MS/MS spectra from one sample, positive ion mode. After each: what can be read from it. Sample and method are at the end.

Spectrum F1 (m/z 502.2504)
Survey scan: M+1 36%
70.0651 100 C4H8N+
84.0808 51 C5H10N+
86.0967 32 C5H12N+
139.8653 30
ID: The ion is C21H36N5O9+. Class: Polypeptides. This scan alone may not settle the call. Confidence 0.97. RT 10.3 min. CE 50.

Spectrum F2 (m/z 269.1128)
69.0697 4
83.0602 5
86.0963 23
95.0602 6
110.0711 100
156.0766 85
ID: Tentative composition C12H17N2O5+. This spectrum alone may not be enough to confirm it. The spectrum may be mixed. RT 10.3 min. CE 50.

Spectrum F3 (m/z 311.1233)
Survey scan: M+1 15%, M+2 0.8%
84.0443 9 C4H6NO+
91.0541 33 C7H7+
119.0490 20 C8H7O+ (loss of C6H12N2O5)
136.0755 100 C8H10NO+ (loss of C6H9NO5)
148.0602 4 C5H10NO4+ (loss of C9H9NO2)
ID: [M+H]+ of C14H18N2O6; probably tyrosylglutamic acid, NC(Cc1ccc(O)cc1)C(=O)NC(CCC(=O)O)C(=O)O or a near isomer. Class: Carboxylic acids and derivatives. Confidence 0.77. RT 10.3 min. CE 50.
Chance of each structure for C14H18N2O6 [M+H]+: tyrosylglutamic acid, NC(Cc1ccc(O)cc1)C(=O)NC(CCC(=O)O)C(=O)O 0.77; not listed 0.23

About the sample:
Organism or sample type: Escherichia coli
Mass spectrometer: Thermo Orbitrap Exploris 240
Sample: time: 4 h; treatment: untreated growth control; strain: clinical isolate; material: culture supernatant
Title: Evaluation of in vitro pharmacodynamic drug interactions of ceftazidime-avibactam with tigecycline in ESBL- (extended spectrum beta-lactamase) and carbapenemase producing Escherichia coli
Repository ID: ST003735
